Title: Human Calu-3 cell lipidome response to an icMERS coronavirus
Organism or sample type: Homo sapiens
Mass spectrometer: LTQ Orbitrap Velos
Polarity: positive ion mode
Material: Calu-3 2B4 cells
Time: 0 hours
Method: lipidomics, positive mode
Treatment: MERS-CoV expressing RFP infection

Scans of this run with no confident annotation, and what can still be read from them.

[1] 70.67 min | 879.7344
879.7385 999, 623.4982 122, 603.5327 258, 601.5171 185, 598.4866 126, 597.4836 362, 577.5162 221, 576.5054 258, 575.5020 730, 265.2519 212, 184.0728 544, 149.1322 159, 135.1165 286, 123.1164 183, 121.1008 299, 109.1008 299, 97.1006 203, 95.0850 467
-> Low-mass fragments fit 149.1322 C11H17+, 135.1165 C10H15+, 123.1164 C9H15+, 121.1008 C9H13+, 109.1008 C8H13+, 97.1006 C7H13+, 95.0850 C7H11+. No formula scored well. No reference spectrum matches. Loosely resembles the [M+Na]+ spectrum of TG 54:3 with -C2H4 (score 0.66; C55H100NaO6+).

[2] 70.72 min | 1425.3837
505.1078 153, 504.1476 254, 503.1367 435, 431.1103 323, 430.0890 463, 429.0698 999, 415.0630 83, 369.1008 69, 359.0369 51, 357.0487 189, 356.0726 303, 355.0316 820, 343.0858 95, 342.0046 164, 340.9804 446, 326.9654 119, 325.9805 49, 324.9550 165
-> Likely siloxane background ion. A better scan would help confirm this. Estimated probability 0.93.

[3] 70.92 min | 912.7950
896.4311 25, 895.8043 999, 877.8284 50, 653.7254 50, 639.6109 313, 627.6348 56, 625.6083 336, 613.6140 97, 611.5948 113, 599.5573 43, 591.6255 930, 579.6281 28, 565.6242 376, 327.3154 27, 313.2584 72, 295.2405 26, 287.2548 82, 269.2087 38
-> Best ion formula, uncertain: C58H106NO6+.
